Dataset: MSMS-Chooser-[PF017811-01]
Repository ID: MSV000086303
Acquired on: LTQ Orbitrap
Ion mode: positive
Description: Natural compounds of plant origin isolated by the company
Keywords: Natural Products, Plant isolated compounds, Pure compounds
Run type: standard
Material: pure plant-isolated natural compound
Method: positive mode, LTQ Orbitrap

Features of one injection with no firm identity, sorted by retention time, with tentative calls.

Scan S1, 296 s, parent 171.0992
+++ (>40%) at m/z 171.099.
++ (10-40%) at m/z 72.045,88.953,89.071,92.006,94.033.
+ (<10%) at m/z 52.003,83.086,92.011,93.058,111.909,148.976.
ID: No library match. Formula: undetermined.

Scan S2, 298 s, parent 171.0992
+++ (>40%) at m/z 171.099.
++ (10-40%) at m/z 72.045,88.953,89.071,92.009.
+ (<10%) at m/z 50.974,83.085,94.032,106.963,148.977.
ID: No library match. Formula: undetermined.

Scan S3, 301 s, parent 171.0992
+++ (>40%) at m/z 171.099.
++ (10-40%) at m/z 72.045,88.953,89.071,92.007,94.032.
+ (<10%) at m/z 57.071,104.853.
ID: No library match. Formula: undetermined. Low-mass fragments fit 57.071 C4H9+.

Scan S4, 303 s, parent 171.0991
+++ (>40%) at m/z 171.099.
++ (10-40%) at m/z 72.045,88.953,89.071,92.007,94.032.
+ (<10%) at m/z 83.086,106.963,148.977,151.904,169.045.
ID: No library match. Formula: undetermined.

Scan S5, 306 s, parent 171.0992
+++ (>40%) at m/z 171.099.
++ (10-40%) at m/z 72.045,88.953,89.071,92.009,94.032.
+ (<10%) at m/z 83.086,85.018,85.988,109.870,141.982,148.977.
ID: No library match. Formula: undetermined.

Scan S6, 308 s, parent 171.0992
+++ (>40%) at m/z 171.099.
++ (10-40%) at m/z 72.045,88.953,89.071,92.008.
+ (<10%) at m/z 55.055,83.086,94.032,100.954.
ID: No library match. Formula: undetermined.

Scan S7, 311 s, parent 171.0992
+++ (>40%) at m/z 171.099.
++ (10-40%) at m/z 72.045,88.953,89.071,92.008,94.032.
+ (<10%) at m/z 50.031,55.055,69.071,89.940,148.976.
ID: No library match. Formula: undetermined.

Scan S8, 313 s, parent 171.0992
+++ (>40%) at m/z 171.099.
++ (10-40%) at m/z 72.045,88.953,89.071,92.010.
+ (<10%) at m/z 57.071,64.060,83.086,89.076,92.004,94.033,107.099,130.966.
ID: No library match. Formula: undetermined. Low-mass fragments fit 57.071 C4H9+.

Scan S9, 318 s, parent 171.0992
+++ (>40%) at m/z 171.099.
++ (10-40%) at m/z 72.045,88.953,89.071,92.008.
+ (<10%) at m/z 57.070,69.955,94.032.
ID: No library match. Formula: undetermined. Low-mass fragments fit 57.070 C4H9+.

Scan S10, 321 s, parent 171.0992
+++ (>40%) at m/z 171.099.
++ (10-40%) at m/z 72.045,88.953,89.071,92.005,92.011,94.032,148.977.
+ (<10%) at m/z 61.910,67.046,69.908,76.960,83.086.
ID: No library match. Formula: undetermined.

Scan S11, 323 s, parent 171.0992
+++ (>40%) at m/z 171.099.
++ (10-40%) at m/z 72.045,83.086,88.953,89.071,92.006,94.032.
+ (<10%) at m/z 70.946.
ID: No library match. Formula: undetermined.

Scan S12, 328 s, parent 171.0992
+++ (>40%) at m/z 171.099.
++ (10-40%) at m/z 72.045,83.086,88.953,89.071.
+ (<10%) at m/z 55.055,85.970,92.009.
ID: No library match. Formula: undetermined.

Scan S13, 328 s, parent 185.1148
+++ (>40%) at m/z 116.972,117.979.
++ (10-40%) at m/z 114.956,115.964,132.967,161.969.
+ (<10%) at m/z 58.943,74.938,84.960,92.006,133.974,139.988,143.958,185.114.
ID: Likely inorganic or metal-containing ion. (p = 0.80)

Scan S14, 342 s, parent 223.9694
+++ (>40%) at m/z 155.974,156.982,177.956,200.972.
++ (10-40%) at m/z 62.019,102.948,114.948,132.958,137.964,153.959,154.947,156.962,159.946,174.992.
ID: Likely inorganic or metal-containing ion. (p = 0.80)

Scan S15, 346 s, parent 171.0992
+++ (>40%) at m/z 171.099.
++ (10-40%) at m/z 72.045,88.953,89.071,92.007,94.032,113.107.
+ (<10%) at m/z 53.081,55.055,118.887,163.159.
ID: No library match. Formula: undetermined. Low-mass fragments fit 113.107 C6H13N2+.

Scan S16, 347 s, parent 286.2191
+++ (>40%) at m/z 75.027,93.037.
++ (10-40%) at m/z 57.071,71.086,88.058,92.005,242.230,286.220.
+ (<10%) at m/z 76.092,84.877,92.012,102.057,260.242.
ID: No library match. Tentative formulas, best first: C16H32NOS+ 0.49. Neutral losses: CO2 to 242.230. Low-mass fragments fit 71.086 C5H11+.

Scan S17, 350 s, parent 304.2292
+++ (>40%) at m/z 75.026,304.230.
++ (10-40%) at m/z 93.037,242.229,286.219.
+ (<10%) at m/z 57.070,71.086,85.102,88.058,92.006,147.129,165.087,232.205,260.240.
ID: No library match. Tentative formulas, best first: C16H34NO2S+ 0.13. Neutral losses: H2O to 286.219. Low-mass fragments fit 85.102 C6H13+, 71.086 C5H11+, 57.070 C4H9+.

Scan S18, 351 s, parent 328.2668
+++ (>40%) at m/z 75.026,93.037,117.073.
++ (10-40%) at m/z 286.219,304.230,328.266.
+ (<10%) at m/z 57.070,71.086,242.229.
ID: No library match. Tentative formulas, best first: C19H38NOS+ 0.88. The first would be C19H37NOS as [M+H]+. Under C19H38NOS+: peaks explained: 286.219 C16H32NOS+, 117.073 C6H13S+, 93.037 C3H9OS+, 75.026 C3H7S+. Neutral losses: C3H6 to 286.219.

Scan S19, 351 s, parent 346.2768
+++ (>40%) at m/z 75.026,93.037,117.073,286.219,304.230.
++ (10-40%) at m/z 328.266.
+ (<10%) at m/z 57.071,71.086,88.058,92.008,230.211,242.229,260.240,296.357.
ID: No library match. Tentative formulas, best first: C19H40NO2S+ 0.21. Neutral losses: H2O to 328.266, C3H6 to 304.230. Low-mass fragments fit 57.071 C4H9+.

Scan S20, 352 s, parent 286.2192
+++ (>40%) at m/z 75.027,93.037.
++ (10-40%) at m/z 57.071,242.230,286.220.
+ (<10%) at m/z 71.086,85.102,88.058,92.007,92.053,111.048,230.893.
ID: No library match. Tentative formulas, best first: C16H32NOS+ 0.85. The first would be C16H31NOS as [M+H]+. Under C16H32NOS+: main product ions: 93.037 C3H9OS+, 92.053 C3H10NS+, 85.102 C6H13+, 75.027 C3H7S+, 71.086 C5H11+, 57.071 C4H9+.

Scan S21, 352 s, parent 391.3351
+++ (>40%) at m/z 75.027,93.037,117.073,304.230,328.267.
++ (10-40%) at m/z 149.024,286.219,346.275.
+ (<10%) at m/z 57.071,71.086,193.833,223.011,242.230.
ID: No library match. Formula: undetermined. Low-mass fragments fit 71.086 C5H11+, 57.071 C4H9+.

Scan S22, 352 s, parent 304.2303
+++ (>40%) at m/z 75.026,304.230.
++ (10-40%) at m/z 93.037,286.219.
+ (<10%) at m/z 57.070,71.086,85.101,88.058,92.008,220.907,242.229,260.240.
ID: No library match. Tentative formulas, best first: C16H34NO2S+ 0.63. The first would be C16H33NO2S as [M+H]+. Under C16H34NO2S+: fragment formulas: 286.219 C16H32NOS+, 260.240 C15H34NS+, 93.037 C3H9OS+, 85.101 C6H13+, 75.026 C3H7S+, 71.086 C5H11+, 57.070 C4H9+. Neutral losses: H2O to 286.219.

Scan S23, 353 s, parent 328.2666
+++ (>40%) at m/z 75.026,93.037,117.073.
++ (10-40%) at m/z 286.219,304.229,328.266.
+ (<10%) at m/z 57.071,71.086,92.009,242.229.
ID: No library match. Tentative formulas, best first: C19H38NOS+ 0.63. The first would be C19H37NOS as [M+H]+. Under C19H38NOS+: fragments: 286.219 C16H32NOS+, 117.073 C6H13S+, 93.037 C3H9OS+, 75.026 C3H7S+, 57.071 C4H9+. Neutral losses: C3H6 to 286.219.

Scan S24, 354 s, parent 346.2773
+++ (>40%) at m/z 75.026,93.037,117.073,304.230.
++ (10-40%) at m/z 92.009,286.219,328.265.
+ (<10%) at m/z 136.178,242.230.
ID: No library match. Tentative formulas, best first: C19H40NO2S+ 0.60. The first would be C19H39NO2S as [M+H]+. Under C19H40NO2S+: assigned ions: 328.265 C19H38NOS+, 304.230 C16H34NO2S+, 286.219 C16H32NOS+, 117.073 C6H13S+, 93.037 C3H9OS+, 75.026 C3H7S+. Neutral losses: C3H6 to 304.230.

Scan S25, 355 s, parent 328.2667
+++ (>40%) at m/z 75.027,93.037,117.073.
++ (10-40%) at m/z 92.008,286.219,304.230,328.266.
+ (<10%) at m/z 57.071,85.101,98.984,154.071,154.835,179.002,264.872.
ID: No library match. Tentative formulas, best first: C19H38NOS+ 0.47. Neutral losses: C3H6 to 286.219.

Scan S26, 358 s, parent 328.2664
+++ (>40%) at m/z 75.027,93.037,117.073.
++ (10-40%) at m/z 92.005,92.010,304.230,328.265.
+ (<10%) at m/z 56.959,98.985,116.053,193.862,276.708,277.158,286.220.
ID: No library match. Tentative formulas, best first: C19H38NOS+ 0.15.

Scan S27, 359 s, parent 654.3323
+++ (>40%) at m/z 337.023 [C11H15O8P2+],581.242 [C29H43O8P2+ (loss of C4H11N)],637.305 [C33H51O8P2+ (loss of NH3)].
++ (10-40%) at m/z 57.071 [C4H9+],83.049 [C5H7O+],147.117 [C11H15+],393.085 [C15H23O8P2+],469.117 [C21H27O8P2+],525.180 [C25H35O8P2+].
+ (<10%) at m/z 91.054,92.006,147.106,227.046,239.046 [C11H12O4P+].
ID: Tentatively CC(C)(C)c1ccc(OP2(=O)OCC3(CO2)COP(=O)(Oc2ccc(C(C)(C)C)cc2C(C)(C)C)OC3)c(C(C)(C)C)c1 (C33H50O8P2, [M+NH4]+). Likely class: Organic phosphoric acids and derivatives. (p = 0.65).
Structure candidates for C33H50O8P2 [M+NH4]+, most likely first: CC(C)(C)c1ccc(OP2(=O)OCC3(CO2)COP(=O)(Oc2ccc(C(C)(C)C)cc2C(C)(C)C)OC3)c(C(C)(C)C)c1 (0.65); none of these (0.35)

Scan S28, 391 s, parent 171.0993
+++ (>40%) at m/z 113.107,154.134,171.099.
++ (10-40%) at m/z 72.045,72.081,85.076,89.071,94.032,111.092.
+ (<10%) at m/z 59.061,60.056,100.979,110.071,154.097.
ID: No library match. Formula: undetermined. Low-mass fragments fit 154.097 C7H12N3O+, 113.107 C6H13N2+, 111.092 C6H11N2+, 110.071 C5H8N3+.

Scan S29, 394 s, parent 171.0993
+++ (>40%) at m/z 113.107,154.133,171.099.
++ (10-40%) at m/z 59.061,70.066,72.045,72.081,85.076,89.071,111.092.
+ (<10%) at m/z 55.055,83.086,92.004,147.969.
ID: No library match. Formula: undetermined. Low-mass fragments fit 113.107 C6H13N2+, 111.092 C6H11N2+.
